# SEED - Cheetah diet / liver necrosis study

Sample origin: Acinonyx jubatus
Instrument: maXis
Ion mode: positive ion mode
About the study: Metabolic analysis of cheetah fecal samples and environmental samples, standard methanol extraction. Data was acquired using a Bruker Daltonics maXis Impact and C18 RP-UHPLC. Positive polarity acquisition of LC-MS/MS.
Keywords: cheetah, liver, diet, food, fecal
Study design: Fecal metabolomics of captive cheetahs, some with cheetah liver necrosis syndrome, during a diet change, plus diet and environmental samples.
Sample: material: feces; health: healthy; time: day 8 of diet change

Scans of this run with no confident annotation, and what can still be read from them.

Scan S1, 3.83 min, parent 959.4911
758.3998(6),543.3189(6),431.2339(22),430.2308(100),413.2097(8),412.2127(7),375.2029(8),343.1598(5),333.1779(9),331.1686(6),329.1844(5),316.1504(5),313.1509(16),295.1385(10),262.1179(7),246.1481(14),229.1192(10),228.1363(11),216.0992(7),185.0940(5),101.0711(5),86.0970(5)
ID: Small ions: 101.0711 C4H9N2O+, 86.0970 C5H12N+.

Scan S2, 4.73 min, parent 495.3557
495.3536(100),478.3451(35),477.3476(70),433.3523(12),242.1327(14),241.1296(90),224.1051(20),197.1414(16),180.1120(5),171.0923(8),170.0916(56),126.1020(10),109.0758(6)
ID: Ion C26H47N4O5+, likely [M+H]+ of C26H46N4O5; structure open.

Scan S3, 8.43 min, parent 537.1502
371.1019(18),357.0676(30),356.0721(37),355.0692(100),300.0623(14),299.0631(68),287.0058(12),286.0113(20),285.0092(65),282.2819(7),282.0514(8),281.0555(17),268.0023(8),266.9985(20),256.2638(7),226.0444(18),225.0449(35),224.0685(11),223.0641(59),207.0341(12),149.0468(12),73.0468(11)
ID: Likely siloxane background ion.

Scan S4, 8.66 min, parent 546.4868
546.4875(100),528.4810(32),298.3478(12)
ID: Ion formula probably C35H64NO3+. A better scan would help confirm this.

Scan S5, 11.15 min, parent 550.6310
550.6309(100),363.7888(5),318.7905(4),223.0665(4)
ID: Likely inorganic or metal-containing ion.
